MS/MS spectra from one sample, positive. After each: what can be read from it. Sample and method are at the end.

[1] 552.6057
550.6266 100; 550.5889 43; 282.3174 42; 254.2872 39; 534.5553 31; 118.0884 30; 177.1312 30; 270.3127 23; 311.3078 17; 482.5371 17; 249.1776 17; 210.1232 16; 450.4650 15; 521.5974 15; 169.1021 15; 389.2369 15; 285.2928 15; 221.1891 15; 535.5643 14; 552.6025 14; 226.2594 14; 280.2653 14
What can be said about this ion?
Fragments with one fitting formula: 169.1021 C13H13+. Retention time: 687 s.

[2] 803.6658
184.0727 100 C5H15NO4P+; 124.9980 21 C4HN2O3+; 803.6640 17 C45H92N2O7P+ precursor; 104.1042 16; 619.5667 16 C40H75O4+; 349.7007 12; 414.1677 12; 371.1698 11; 185.0791 11 C9H13O4+; 161.0121 10; 265.0855 10; 363.1089 10; 449.1715 10; 182.0437 9 C8H8NO4+; 222.8957 9; 302.1419 9; 334.0004 9; 391.0045 9; 307.1938 9; 519.0364 9; 189.1168 9; 287.1565 9
Identity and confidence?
Tentatively the lipid SM 40:0;O4 (C45H93N2O8P, [M+H-H2O]+). Retention time: 433 s.

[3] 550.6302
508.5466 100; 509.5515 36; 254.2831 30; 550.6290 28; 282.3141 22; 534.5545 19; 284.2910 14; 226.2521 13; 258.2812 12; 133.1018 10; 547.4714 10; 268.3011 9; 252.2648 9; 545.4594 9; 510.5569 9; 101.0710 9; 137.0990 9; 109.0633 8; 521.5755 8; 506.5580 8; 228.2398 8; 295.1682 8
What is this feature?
Ion formula probably C38H80N+. A better scan would help confirm this. Some main peaks are unassigned, so the spectrum may be mixed. Retention time: 735 s.

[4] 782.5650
184.0732 100; 782.5652 16 C42H82NNaO8P+ precursor; 599.4969 13; 146.9826 12 C2H5NaO4P+; 721.4871 12; 723.4936 11 C39H73NaO8P+ loss of C3H9N; 780.5421 9; 724.4966 8; 124.9979 7; 598.4844 6; 329.1642 6; 367.2189 6; 385.2903 5; 204.0864 5 C8H14NO5+; 87.1010 5; 164.1041 5 C8H15NNaO+; 575.4943 5; 597.4808 5; 199.1002 5; 577.5516 5; 431.2999 5; 262.0485 5
What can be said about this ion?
Ion formula probably C42H82NNaO8P+. Likely class: Glycerophospholipids. Retention time: 497 s.

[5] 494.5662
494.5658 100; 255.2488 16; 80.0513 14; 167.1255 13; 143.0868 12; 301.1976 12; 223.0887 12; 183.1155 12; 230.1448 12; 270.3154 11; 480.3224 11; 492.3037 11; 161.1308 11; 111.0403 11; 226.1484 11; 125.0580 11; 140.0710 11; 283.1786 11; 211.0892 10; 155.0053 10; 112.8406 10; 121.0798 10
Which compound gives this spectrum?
Ion formula probably C34H72N+. A better scan would help confirm this. Some main peaks are unassigned, so the spectrum may be mixed. Retention time: 499 s.

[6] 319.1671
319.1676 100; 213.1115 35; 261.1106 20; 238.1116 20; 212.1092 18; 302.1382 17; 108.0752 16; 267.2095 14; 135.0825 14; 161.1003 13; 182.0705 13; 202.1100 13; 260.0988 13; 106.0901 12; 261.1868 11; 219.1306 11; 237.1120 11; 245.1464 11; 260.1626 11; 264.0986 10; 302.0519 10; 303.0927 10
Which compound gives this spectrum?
Ion formula probably C18H19N6+. Retention time: 791 s.

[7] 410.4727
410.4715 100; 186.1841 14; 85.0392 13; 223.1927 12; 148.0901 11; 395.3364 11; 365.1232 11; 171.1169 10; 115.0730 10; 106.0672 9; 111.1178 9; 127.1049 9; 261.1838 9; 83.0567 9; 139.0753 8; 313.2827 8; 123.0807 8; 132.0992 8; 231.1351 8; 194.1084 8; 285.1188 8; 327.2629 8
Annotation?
Ion formula probably C28H60N+. A better scan would help confirm this. Retention time: 763 s.

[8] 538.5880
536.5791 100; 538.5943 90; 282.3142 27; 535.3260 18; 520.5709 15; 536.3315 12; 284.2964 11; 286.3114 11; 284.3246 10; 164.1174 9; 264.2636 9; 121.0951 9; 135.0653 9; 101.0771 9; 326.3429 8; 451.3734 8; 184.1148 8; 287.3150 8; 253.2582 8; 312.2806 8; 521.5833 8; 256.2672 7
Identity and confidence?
Ion formula probably C36H76NO+. A better scan would help confirm this. Retention time: 733 s.

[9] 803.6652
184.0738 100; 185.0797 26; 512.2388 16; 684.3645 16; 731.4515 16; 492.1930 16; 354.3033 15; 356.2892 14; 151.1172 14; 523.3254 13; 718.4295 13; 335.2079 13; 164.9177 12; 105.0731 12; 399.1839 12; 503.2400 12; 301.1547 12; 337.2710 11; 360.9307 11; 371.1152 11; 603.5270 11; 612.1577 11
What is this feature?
Ion formula probably C45H92N2O7P+. Retention time: 428 s.

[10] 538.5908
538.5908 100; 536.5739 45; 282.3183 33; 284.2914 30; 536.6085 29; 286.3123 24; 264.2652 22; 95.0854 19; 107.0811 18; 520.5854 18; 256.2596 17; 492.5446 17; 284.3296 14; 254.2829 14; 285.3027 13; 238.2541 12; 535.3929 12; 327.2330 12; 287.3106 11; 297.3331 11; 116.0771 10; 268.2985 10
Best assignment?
Ion formula probably C36H76NO+. Retention time: 767 s.

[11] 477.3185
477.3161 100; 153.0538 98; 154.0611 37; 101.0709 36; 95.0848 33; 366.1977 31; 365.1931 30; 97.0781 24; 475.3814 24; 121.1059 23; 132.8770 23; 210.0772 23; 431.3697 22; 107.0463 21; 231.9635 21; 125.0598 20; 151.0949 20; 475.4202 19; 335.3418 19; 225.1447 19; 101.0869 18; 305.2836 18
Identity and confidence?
Ion formula probably C26H46NaO6+. A better scan would help confirm this. Retention time: 583 s.

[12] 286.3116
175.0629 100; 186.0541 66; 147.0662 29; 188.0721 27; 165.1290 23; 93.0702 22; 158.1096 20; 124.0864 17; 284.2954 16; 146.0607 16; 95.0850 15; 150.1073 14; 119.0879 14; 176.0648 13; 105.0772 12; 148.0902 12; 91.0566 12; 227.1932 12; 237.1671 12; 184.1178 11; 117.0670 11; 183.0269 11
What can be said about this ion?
Not annotated. Retention time: 526 s.

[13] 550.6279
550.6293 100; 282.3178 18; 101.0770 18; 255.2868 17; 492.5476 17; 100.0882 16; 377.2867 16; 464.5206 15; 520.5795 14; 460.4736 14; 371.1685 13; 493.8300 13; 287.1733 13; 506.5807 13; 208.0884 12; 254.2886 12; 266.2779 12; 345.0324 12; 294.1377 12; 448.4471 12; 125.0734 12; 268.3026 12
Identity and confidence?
Ion formula probably C38H80N+. Some main peaks are unassigned, so the spectrum may be mixed. Retention time: 788 s.

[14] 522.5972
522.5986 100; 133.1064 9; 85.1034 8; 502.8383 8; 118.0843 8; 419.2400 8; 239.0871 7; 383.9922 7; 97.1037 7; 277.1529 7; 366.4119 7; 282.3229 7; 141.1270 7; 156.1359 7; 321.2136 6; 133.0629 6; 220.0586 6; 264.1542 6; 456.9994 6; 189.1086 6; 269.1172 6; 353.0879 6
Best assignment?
Ion formula probably C36H76N+. Retention time: 524 s.

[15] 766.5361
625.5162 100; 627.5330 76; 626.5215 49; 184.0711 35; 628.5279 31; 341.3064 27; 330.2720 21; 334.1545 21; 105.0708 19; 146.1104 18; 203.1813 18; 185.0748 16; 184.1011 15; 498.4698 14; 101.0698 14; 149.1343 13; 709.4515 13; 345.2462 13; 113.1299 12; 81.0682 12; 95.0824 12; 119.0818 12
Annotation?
Ion formula probably C43H77NO8P+. Retention time: 616 s.

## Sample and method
Organism: Pseudomonas aeruginosa
Mass spectrometer: maXis
Sample: strain: PACF08; treatment: no bicarbonate (control)
Study: Bicarbonate and Pseudomonas 3D
